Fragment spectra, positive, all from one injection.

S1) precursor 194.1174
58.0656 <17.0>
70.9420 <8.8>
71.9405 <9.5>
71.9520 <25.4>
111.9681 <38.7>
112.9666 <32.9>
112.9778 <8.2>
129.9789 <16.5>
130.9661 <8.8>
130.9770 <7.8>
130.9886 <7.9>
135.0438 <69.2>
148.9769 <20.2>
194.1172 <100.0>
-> C11H16NO2+; most likely C11H16NO2 as [M]+. No structure assigned. tR 6.9 min.

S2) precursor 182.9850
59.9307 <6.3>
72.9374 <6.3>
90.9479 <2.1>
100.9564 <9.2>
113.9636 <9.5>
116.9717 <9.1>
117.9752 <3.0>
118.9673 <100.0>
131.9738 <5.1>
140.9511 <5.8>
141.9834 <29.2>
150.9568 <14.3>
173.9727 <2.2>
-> Reads as inorganic or metal-containing ion. tR 6.9 min.

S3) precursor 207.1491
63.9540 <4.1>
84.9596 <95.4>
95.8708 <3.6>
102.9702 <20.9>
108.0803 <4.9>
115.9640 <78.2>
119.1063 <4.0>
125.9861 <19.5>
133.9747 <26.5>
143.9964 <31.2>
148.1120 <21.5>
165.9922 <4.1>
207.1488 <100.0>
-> Low-mass fragments fit 148.1120 C10H14N+, 108.0803 C7H10N+. tR 6.9 min.

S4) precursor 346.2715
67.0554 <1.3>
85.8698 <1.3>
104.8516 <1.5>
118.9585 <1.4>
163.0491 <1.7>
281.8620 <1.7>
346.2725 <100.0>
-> Composition C20H37NNaO2+; not identified further. This ion alone may not settle the call. tR 6.9 min.

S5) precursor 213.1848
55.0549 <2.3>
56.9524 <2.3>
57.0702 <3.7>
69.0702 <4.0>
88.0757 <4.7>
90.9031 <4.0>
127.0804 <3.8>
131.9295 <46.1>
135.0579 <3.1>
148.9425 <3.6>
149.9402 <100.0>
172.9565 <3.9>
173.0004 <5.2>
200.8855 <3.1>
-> Reads as inorganic or metal-containing ion. tR 7.0 min.

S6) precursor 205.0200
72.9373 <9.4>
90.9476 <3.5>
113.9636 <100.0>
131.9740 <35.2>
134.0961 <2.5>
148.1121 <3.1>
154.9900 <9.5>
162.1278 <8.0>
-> Reads as inorganic or metal-containing ion. tR 7.0 min.

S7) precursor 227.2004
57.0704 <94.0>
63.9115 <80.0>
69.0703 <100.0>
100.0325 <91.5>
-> C14H27O2+; most likely C14H26O2 as [M+H]+. No structure assigned. tR 7.0 min.
Assigned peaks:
57.0704 C4H9+
69.0703 C5H9+
Ranked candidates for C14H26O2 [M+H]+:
35% Citronellyl isobutyrate, CC(C)=CCCC(C)CCOC(=O)C(C)C
4% Rhodinyl isobutyrate, C=C(C)CCCC(C)CCOC(=O)C(C)C
61% none of these

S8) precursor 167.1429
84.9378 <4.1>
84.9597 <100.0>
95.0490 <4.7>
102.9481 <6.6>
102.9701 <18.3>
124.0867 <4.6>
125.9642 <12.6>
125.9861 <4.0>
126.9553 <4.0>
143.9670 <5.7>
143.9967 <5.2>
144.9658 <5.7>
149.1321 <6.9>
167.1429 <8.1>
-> Tentative composition C11H19O+. Some main peaks are unassigned, so the spectrum may be mixed. tR 7.0 min.

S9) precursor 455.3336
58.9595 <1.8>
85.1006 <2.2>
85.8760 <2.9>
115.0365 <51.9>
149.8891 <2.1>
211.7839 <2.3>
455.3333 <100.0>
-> Tentative composition C24H48NaO6+. tR 7.0 min.
Assigned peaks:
85.1006 C6H13+
115.0365 C3H8NaO3+
455.3333 C24H48NaO6+ (precursor)

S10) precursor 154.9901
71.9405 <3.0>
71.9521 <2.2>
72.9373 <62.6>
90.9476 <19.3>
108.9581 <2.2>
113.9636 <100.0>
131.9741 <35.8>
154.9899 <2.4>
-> Reads as inorganic or metal-containing ion. tR 7.1 min.

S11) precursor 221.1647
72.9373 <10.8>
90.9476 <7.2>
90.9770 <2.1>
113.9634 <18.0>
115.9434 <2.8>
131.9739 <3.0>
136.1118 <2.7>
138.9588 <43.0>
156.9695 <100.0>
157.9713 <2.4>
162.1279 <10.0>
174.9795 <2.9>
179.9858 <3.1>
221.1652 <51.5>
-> Reads as inorganic or metal-containing ion. tR 7.1 min.

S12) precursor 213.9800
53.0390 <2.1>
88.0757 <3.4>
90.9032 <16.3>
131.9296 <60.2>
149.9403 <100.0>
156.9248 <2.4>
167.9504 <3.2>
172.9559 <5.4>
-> Reads as inorganic or metal-containing ion. tR 7.1 min.

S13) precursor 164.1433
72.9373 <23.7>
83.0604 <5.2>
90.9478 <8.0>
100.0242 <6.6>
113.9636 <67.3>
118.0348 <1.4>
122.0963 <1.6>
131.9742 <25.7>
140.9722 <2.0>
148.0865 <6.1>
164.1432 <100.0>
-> Reads as inorganic or metal-containing ion. tR 7.1 min.

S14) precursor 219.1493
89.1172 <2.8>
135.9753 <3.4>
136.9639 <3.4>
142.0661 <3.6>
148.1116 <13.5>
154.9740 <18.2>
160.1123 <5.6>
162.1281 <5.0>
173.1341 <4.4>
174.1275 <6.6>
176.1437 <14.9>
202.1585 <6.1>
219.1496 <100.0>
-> C13H19N2O+; most likely C13H18N2O as [M+H]+. No structure assigned. This scan alone may not settle the call. tR 7.1 min.
Assigned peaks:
148.1116 C10H14N+
160.1123 C11H14N+
162.1281 C11H16N+
174.1275 C12H16N+
176.1437 C12H18N+
219.1496 C13H19N2O+ (precursor)

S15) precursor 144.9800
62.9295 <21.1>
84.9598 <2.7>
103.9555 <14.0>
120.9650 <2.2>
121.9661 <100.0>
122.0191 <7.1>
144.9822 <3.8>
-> Reads as inorganic or metal-containing ion. tR 7.2 min.

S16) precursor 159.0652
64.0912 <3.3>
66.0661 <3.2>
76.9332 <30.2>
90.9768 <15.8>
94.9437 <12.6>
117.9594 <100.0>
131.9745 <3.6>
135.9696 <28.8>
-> Reads as inorganic or metal-containing ion. tR 7.2 min.

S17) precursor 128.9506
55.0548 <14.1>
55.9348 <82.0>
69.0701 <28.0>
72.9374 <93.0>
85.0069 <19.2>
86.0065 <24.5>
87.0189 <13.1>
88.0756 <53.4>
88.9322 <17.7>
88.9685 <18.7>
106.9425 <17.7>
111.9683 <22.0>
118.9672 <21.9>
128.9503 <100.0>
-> Probably not a sample metabolite as such: iron adduct ion, FeC2H3NO2+. This scan alone may not settle the call. tR 7.2 min.

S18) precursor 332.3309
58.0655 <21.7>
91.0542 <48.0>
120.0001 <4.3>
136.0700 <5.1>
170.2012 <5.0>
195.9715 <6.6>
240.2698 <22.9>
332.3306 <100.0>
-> Composition C23H42N+; not identified further. Likely class: Benzene and substituted derivatives. This scan alone may not settle the call. tR 7.2 min.
Assigned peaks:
58.0655 C3H8N+
91.0542 C7H7+
332.3306 C23H42N+ (precursor)

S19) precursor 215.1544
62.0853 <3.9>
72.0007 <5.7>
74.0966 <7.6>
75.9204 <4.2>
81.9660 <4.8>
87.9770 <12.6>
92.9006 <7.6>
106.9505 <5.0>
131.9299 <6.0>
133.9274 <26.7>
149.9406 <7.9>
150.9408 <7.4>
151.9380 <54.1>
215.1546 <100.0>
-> Reads as inorganic or metal-containing ion. tR 7.2 min.

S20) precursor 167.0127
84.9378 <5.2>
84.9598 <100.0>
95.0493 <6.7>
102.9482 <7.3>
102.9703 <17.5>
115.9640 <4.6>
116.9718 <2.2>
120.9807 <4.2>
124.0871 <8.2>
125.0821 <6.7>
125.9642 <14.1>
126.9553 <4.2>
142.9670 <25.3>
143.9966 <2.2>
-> Reads as inorganic or metal-containing ion. tR 7.2 min.

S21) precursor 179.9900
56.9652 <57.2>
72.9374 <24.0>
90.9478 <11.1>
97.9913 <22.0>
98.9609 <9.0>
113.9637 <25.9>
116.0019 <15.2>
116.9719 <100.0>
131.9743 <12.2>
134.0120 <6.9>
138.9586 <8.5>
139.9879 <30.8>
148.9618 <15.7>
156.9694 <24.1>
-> Reads as inorganic or metal-containing ion. tR 7.2 min.

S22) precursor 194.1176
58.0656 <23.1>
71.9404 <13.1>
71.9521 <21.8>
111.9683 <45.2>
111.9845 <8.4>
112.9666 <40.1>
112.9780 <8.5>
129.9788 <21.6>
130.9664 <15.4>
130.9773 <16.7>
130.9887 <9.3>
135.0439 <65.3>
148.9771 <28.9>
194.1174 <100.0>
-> C11H16NO2+; most likely C11H16NO2 as [M]+. No structure assigned. Some main peaks are unassigned, so the spectrum may be mixed. tR 7.2 min.

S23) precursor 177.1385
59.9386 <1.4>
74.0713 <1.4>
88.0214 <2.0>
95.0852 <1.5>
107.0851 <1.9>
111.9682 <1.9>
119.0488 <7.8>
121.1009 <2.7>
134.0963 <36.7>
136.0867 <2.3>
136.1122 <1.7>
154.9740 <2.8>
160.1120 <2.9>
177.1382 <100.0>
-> C11H17N2+; most likely C11H16N2 as [M+H]+. No structure assigned. tR 7.2 min.
Assigned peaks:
95.0852 C7H11+
107.0851 C8H11+
121.1009 C9H13+
134.0963 C9H12N+
136.1122 C9H14N+
160.1120 C11H14N+
177.1382 C11H17N2+ (precursor)
Ranked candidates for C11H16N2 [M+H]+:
20% 1-(3-Methylphenyl)piperazine, Cc1cccc(N2CCNCC2)c1
5% 1-(4-methylphenyl)piperazine, Cc1ccc(N2CCNCC2)cc1
3% Ortho-Methylphenylpiperazine, Cc1ccccc1N1CCNCC1
3% 1-methyl-3-phenylpiperazine, CN1CCNC(c2ccccc2)C1
69% none of these

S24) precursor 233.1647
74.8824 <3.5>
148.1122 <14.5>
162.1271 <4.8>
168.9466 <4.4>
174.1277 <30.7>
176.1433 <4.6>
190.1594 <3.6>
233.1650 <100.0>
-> C14H21N2O+; most likely C14H20N2O as [M+H]+. No structure assigned. tR 7.2 min.
Assigned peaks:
148.1122 C10H14N+
162.1271 C11H16N+
174.1277 C12H16N+
176.1433 C12H18N+
190.1594 C13H20N+
233.1650 C14H21N2O+ (precursor)

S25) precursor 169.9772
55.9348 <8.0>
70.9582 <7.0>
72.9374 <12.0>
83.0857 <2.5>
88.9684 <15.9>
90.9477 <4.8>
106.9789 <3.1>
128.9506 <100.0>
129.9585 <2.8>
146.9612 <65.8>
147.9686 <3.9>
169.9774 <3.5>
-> Reads as inorganic or metal-containing ion. tR 7.2 min.

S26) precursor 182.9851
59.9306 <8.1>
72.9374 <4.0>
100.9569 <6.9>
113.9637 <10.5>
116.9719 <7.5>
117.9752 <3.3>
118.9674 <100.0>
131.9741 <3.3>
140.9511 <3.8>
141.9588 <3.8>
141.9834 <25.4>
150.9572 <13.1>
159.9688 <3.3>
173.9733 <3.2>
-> Reads as inorganic or metal-containing ion. tR 7.3 min.

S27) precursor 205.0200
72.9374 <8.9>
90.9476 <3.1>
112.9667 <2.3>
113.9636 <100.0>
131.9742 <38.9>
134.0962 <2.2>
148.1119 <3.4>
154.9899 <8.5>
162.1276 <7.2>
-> Reads as inorganic or metal-containing ion. tR 7.3 min.

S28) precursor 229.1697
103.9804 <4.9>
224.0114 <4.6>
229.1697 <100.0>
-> Tentative composition C15H21N2+. This ion alone may not settle the call. tR 7.3 min.

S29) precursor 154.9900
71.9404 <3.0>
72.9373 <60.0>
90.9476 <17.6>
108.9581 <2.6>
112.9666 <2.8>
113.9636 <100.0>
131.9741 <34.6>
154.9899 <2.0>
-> Reads as inorganic or metal-containing ion. tR 7.4 min.

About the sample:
Sample origin: Rattus norvegicus
Acquired on: Q Exactive
Preparation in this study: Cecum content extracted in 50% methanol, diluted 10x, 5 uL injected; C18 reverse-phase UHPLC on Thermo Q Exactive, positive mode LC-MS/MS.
Setting: site NY
Method: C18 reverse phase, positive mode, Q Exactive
Extract: 50% MeOH
Material: cecum
Study: CMI - SEED - Cecum Metabolomics
Tags: rat, cecum, SEED, CMI
